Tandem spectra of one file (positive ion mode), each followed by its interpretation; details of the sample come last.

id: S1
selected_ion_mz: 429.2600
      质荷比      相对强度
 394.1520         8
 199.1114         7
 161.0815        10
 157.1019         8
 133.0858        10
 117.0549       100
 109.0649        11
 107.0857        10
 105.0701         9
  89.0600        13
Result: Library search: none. No confident formula. Low-mass fragments fit 157.1019 C12H13+, 117.0549 C5H9O3+, 109.0649 C7H9O+, 107.0857 C8H11+, 105.0701 C8H9+, 89.0600 C4H9O2+. Eluted at 6.4 min.

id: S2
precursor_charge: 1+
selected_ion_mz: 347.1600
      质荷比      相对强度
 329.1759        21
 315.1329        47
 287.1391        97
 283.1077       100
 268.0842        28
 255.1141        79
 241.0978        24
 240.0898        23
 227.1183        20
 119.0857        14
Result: Likely formula C18H22N2O5 ([M+H]+, ion C18H23N2O5+). Eluted at 6.5 min.
Peak assignments: 119.0857 C9H11+ | 227.1183 C14H15N2O+ loss of C4H8O4 | 240.0898 C14H12N2O2+• | 241.0978 C14H13N2O2+ loss of C4H10O3 | 255.1141 C15H15N2O2+ loss of C3H8O3 | 268.0842 C15H12N2O3+• | 283.1077 C16H15N2O3+ loss of C2H8O2 | 287.1391 C16H19N2O3+ loss of C2H4O2

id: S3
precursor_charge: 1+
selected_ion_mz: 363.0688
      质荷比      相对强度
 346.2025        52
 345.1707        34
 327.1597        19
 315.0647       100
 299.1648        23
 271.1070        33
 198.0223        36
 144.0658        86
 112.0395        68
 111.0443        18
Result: Likely formula C13H18N2O6S2 ([M+H]+, ion C13H19N2O6S2+). This scan alone may not settle the call. Eluted at 6.5 min.
Peak assignments: 111.0443 C6H7O2+ | 112.0395 C5H6NO2+ | 144.0658 C6H10NO3+ | 198.0223 C8H8NO3S+ loss of C5H11NO3S | 315.0647 C12H15N2O6S+ loss of CH4S

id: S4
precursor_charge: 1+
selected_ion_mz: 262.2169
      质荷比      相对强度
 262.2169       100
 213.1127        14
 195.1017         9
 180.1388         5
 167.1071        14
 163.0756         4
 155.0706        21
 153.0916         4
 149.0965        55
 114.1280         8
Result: Best ion formula, uncertain: C17H28NO+. This scan alone may not settle the call. Eluted at 6.6 min.
Peak assignments: 114.1280 C7H16N+ loss of C10H12O | 149.0965 C10H13O+ loss of C7H15N | 180.1388 C11H18NO+ loss of C6H10 | 262.2169 C17H28NO+ (precursor)

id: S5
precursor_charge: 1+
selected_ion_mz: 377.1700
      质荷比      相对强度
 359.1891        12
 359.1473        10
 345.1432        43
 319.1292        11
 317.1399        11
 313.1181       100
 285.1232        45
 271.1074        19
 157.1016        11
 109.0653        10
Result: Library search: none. No confident formula. Precursor loses CH4O to 345.1432. Low-mass fragments fit 157.1016 C12H13+, 109.0653 C7H9O+. Eluted at 6.6 min.

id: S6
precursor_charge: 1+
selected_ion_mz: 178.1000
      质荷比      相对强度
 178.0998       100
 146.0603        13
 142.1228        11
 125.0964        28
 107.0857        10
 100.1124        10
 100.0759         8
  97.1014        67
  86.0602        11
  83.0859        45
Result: Tentatively 8-chlorooctanamide, NC(=O)CCCCCCCCl (C8H16ClNO, [M+H]+). Eluted at 6.6 min.
Structure candidates for C8H16ClNO [M+H]+, most likely first: 8-chlorooctanamide, NC(=O)CCCCCCCCl, p=63% | not listed, p=37%
Peak assignments: 83.0859 C6H11+ loss of C2H6ClNO | 86.0602 C4H8NO+ loss of C4H9Cl | 97.1014 C7H13+ loss of CH4ClNO | 100.0759 C5H10NO+ loss of C3H7Cl | 100.1124 C6H14N+ loss of C2H3ClO | 142.1228 C8H16NO+ loss of HCl | 178.0998 C8H17ClNO+ (precursor)

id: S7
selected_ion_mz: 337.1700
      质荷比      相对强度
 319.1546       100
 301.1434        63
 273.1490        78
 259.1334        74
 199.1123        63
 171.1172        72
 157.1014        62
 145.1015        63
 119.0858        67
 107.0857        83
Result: Likely calcium adduct ion: CaC14H32NO3Cl+. Eluted at 6.6 min.

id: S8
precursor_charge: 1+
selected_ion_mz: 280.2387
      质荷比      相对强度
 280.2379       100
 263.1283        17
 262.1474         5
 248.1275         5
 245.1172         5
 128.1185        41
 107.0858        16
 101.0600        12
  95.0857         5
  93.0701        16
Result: Best ion formula, uncertain: C16H30N3O+. Eluted at 6.7 min.
Peak assignments: 93.0701 C7H9+ loss of C9H21N3O | 95.0857 C7H11+ loss of C9H19N3O | 107.0858 C8H11+ loss of C8H19N3O | 128.1185 C6H14N3+ loss of C10H16O | 280.2379 C16H30N3O+ (precursor)

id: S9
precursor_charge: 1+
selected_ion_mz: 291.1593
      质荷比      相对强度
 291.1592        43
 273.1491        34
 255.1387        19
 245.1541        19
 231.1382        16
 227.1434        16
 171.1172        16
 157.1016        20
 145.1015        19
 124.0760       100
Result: Ion formula C17H23O4+; adduct and structure open. Eluted at 6.7 min.
Peak assignments: 145.1015 C11H13+ loss of C6H10O4 | 157.1016 C12H13+ loss of C5H10O4 | 171.1172 C13H15+ loss of C4H8O4 | 227.1434 C16H19O+ loss of CH2O2 + H2O | 231.1382 C15H19O2+ loss of C2H4O2 | 245.1541 C16H21O2+ loss of CH2O2 | 255.1387 C17H19O2+ loss of 2 H2O | 273.1491 C17H21O3+ loss of H2O | 291.1592 C17H23O4+ (precursor)

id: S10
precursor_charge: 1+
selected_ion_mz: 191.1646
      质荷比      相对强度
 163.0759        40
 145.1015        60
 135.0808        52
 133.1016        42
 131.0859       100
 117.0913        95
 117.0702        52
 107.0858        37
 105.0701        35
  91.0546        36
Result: Likely formula C10H22O3 ([M+H]+, ion C10H23O3+). Much of the strong signal is not assigned to this ion. Eluted at 6.7 min.

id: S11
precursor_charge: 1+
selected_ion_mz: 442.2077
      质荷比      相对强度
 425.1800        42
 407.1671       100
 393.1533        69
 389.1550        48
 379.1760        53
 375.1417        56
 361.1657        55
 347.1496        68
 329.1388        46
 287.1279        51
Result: Ion formula C21H32NO9+; adduct and structure open. Eluted at 6.8 min.
Peak assignments: 329.1388 C19H21O5+ loss of C2H11NO4 | 347.1496 C19H23O6+ loss of C2H9NO3 | 361.1657 C20H25O6+ loss of CH7NO3 | 379.1760 C20H27O7+ loss of CH5NO2 | 425.1800 C21H29O9+ loss of NH3

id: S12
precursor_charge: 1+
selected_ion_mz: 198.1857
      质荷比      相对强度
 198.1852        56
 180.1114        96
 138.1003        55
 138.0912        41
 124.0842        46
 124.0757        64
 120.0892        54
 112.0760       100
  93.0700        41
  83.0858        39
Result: Likely formula C12H23NO ([M+H]+, ion C12H24NO+). Eluted at 6.8 min.

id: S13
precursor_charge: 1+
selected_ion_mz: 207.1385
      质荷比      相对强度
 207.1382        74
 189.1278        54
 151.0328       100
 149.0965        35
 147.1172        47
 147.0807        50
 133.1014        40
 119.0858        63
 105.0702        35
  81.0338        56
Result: Ion formula C13H19O2+; adduct and structure open. Eluted at 6.8 min.
Peak assignments: 81.0338 C5H5O+ loss of C8H14O | 105.0702 C8H9+ loss of C5H10O2 | 119.0858 C9H11+ loss of C4H8O2 | 133.1014 C10H13+ loss of C3H6O2 | 147.0807 C10H11O+ loss of C3H8O | 147.1172 C11H15+ loss of C2H4O2 | 149.0965 C10H13O+ loss of C3H6O | 189.1278 C13H17O+ loss of H2O | 207.1382 C13H19O2+ (precursor)

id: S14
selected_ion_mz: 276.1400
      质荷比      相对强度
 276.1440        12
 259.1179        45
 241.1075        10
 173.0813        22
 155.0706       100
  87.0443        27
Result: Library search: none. No confident formula. Eluted at 6.8 min.

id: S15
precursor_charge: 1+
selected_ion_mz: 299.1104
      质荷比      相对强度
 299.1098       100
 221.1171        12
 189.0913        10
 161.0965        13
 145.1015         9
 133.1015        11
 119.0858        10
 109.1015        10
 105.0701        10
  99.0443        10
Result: Best ion formula, uncertain: C12H20NaO7+. Another ion of the same compound would help confirm this. Eluted at 6.8 min.
Peak assignments: 99.0443 C5H7O2+ | 105.0701 C8H9+ loss of C4H11NaO7 | 109.1015 C8H13+ loss of C4H7NaO7 | 119.0858 C9H11+ loss of C3H9NaO7 | 133.1015 C10H13+ loss of C2H7NaO7 | 145.1015 C11H13+ loss of CH7NaO7 | 161.0965 C11H13O+ loss of CH7NaO6 | 299.1098 C12H20NaO7+ (precursor)

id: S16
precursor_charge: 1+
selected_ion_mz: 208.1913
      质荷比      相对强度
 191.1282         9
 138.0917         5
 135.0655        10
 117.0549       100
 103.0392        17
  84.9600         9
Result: Best ion formula, uncertain: C10H26NO3+. Another ion of the same compound would help confirm this. Much of the strong signal is not assigned to this ion. Eluted at 6.9 min.

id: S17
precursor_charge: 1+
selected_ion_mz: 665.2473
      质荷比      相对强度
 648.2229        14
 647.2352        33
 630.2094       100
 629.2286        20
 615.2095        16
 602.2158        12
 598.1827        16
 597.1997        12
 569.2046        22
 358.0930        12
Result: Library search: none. Formula candidates: C36H38N2NaO9+ (100% of fragment height); C34H41N4O6S2+ (100% of fragment height). If right, neutral C36H38N2O9, [M+Na]+. If C36H38N2NaO9+: fragments: 648.2229 C36H35NNaO9+, 647.2352 C36H36N2NaO8+, 602.2158 C35H33NNaO7+, 358.0930 C18H16NO7+. Precursor loses NH3 to 648.2229, H2O to 647.2352, H2O + NH3 to 630.2094. Eluted at 6.9 min.

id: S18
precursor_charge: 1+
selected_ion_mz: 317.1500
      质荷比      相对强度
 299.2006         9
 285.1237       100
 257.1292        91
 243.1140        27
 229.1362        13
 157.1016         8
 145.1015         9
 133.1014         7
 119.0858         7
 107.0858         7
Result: Likely formula C17H20N2O4 ([M+H]+, ion C17H21N2O4+). Eluted at 7.0 min.
Peak assignments: 107.0858 C8H11+ | 119.0858 C9H11+ loss of C8H10N2O4 | 133.1014 C10H13+ loss of C7H8N2O4 | 145.1015 C11H13+ loss of C6H8N2O4 | 157.1016 C12H13+ loss of C5H8N2O4 | 243.1140 C14H15N2O2+ loss of C3H6O2 | 257.1292 C15H17N2O2+ loss of C2H4O2 | 285.1237 C16H17N2O3+ loss of CH4O

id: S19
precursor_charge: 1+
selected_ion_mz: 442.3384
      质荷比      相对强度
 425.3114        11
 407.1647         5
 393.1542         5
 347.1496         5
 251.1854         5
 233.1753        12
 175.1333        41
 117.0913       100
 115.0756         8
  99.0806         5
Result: [M+NH4]+ of C21H44O8, probably PPG (7), CC(O)COC(C)COC(C)COC(C)COC(C)COC(C)COC(C)CO. Eluted at 7.0 min.
Structure candidates for C21H44O8 [M+NH4]+, most likely first: PPG (7), CC(O)COC(C)COC(C)COC(C)COC(C)COC(C)COC(C)CO, p=72% | CC(O)COCC(C)OCC(C)OCC(C)OCC(C)OCC(C)OCC(C)O, p=4% | not listed, p=24%
Peak assignments: 99.0806 C6H11O+ | 115.0756 C6H11O2+ | 117.0913 C6H13O2+ | 175.1333 C9H19O3+ | 233.1753 C12H25O4+ | 251.1854 C12H27O5+ loss of C9H21NO3 | 425.3114 C21H45O8+ loss of NH3

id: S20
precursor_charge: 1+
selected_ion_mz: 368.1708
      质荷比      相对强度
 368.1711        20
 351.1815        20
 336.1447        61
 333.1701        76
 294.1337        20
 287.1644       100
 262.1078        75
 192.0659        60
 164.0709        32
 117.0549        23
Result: Best ion formula, uncertain: C18H26NO7+. Eluted at 7.0 min.
Peak assignments: 117.0549 C5H9O3+ | 164.0709 C9H10NO2+ | 192.0659 C10H10NO3+ loss of C8H16O4 | 262.1078 C14H16NO4+ loss of C4H10O3 | 294.1337 C15H20NO5+ loss of C3H6O2 | 336.1447 C17H22NO6+ loss of CH4O | 368.1711 C18H26NO7+ (precursor)

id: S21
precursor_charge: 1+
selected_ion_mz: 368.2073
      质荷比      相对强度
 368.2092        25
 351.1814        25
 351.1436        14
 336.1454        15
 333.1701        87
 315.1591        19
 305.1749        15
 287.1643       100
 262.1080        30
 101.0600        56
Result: Likely formula C19H26O6 ([M+NH4]+, ion C19H30NO6+). Eluted at 7.0 min.
Peak assignments: 101.0600 C5H9O2+ | 287.1643 C18H23O3+ loss of CH7NO3 | 305.1749 C18H25O4+ loss of CH5NO2 | 315.1591 C19H23O4+ loss of 2 H2O + NH3 | 333.1701 C19H25O5+ loss of H2O + NH3 | 351.1814 C19H27O6+ loss of NH3 | 368.2092 C19H30NO6+ (precursor)

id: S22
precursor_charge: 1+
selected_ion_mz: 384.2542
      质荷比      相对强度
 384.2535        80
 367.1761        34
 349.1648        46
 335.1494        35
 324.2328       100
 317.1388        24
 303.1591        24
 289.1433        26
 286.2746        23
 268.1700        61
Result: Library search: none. No confident formula. Precursor loses C2H4O2 to 324.2328. Eluted at 7.0 min.

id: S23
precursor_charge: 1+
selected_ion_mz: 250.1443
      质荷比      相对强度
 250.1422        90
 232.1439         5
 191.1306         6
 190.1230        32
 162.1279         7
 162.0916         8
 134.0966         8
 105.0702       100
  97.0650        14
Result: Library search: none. Formula candidates: C14H20NO3+ (81% of fragment height). If right, neutral C14H19NO3, [M+H]+. If C14H20NO3+: peaks explained: 190.1230 C12H16NO+, 162.1279 C11H16N+, 162.0916 C10H12NO+, 134.0966 C9H12N+, 105.0702 C8H9+, 97.0650 C6H9O+. Precursor loses C2H4O2 to 190.1230. Eluted at 7.1 min.

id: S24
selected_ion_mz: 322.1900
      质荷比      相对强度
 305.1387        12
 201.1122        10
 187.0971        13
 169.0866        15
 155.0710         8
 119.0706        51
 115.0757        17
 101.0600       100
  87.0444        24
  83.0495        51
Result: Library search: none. No confident formula. Low-mass fragments fit 119.0706 C5H11O3+, 115.0757 C6H11O2+, 101.0600 C5H9O2+, 87.0444 C4H7O2+, 83.0495 C5H7O+. Eluted at 7.1 min.

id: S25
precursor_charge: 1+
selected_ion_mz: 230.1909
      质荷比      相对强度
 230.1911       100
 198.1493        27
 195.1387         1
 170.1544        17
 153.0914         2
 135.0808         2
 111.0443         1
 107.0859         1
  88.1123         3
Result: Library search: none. No confident formula. Low-mass fragments fit 107.0859 C8H11+. Eluted at 7.1 min.

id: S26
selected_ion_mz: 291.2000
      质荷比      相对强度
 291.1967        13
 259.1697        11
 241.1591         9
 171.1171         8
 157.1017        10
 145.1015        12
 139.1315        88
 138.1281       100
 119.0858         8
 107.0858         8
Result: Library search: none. No confident formula. Eluted at 7.1 min.

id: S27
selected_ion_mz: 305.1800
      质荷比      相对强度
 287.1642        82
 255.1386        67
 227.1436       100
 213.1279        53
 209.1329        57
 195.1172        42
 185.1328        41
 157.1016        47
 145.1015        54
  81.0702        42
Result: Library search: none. No confident formula. Low-mass fragments fit 157.1016 C12H13+, 145.1015 C11H13+, 81.0702 C6H9+. Eluted at 7.1 min.

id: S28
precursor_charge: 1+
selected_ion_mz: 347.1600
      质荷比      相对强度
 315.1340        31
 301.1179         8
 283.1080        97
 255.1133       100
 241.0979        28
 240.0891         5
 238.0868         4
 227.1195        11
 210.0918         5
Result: Likely formula C18H22N2O5 ([M+H]+, ion C18H23N2O5+). Eluted at 7.2 min.
Peak assignments: 210.0918 C14H12NO+ loss of C4H11NO4 | 238.0868 C15H12NO2+ loss of C3H11NO3 | 241.0979 C14H13N2O2+ loss of C4H10O3 | 255.1133 C15H15N2O2+ loss of C3H8O3 | 283.1080 C16H15N2O3+ loss of C2H8O2 | 301.1179 C16H17N2O4+ loss of C2H6O | 315.1340 C17H19N2O4+ loss of CH4O

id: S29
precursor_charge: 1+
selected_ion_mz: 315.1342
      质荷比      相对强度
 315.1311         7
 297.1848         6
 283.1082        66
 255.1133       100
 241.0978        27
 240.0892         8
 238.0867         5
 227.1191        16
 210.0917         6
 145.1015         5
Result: Likely formula C17H18N2O4 ([M+H]+, ion C17H19N2O4+). Eluted at 7.2 min.
Peak assignments: 145.1015 C11H13+ loss of C6H6N2O4 | 210.0917 C14H12NO+ loss of C3H7NO3 | 227.1191 C14H15N2O+ loss of C3H4O3 | 238.0867 C15H12NO2+ loss of C2H7NO2 | 241.0978 C14H13N2O2+ loss of C3H6O2 | 255.1133 C15H15N2O2+ loss of C2H4O2 | 283.1082 C16H15N2O3+ loss of CH4O | 315.1311 C17H19N2O4+ (precursor)

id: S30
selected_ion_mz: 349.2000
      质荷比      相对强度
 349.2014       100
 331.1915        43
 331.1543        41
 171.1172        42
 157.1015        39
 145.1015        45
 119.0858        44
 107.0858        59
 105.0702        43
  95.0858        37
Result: Likely formula C20H28O5 ([M+H]+, ion C20H29O5+). Eluted at 7.2 min.
Peak assignments: 95.0858 C7H11+ | 105.0702 C8H9+ | 107.0858 C8H11+ | 119.0858 C9H11+ | 145.1015 C11H13+ | 157.1015 C12H13+ loss of C8H16O5 | 171.1172 C13H15+ loss of C7H14O5 | 331.1915 C20H27O4+ loss of H2O | 349.2014 C20H29O5+ (precursor)

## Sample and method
Source given for the study: environmental samples
MS platform: Q Exactive
Study design: Untargeted LC-MS/MS of solid-phase extracted dissolved organic matter from coral reef waters around Moorea. Samples include reef and mesocosm incubation waters with corals and algae, plus process blanks.
Run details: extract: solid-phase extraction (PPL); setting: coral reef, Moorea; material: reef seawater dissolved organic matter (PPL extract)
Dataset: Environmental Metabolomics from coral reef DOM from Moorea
